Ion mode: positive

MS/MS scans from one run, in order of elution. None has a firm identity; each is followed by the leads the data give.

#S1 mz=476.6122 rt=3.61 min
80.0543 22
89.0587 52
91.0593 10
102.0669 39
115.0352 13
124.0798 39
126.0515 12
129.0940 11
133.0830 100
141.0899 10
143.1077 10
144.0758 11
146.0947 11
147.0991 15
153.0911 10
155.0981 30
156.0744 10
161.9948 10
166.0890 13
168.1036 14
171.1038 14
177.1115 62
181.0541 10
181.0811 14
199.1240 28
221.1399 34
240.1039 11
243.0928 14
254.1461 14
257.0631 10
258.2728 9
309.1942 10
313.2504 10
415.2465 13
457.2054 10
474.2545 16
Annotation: By mass alone: 153.0911 C9H13O2+, 144.0758 C5H10N3O2+. No formula scored well. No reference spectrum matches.

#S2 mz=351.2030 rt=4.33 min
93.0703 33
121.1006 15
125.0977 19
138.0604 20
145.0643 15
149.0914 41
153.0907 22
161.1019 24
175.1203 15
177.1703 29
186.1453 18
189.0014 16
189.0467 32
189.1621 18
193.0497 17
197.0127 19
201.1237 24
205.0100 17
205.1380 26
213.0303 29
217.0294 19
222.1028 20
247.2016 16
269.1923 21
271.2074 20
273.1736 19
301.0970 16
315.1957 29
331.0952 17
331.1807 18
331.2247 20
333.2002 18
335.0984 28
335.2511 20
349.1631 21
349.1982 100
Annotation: By mass alone: 149.0914 C5H13N2O3+, 121.1006 C9H13+, 93.0703 C7H9+. No formula scored well. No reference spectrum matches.

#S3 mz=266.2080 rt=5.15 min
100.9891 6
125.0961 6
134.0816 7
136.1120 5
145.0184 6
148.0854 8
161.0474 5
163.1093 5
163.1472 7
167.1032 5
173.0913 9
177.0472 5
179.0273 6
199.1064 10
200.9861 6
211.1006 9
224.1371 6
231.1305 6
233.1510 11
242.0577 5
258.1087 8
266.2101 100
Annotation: Tentative composition C14H29NNaO2+. Another ion of the same compound would help confirm this.

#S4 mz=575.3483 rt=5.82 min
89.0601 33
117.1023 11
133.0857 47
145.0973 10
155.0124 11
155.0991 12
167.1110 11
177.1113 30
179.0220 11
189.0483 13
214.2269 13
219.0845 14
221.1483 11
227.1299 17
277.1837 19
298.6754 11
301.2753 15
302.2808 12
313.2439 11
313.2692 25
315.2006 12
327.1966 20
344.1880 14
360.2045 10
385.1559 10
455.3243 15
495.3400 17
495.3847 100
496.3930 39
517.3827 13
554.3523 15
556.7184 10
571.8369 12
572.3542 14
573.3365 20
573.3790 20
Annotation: By mass alone: 145.0973 C6H13N2O2+, 133.0857 C6H13O3+, 117.1023 C5H13N2O+, 89.0601 C4H9O2+. No formula scored well. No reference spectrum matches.

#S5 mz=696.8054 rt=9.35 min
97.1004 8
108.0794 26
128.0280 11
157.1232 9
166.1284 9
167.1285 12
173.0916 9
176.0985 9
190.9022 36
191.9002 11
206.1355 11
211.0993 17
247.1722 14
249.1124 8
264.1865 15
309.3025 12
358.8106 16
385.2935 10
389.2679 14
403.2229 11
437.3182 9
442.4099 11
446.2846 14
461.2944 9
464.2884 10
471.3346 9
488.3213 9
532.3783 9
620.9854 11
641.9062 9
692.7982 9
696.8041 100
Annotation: By mass alone: 173.0916 C7H13N2O3+, 167.1285 C8H15N4+, 97.1004 C7H13+. No formula scored well. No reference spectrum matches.
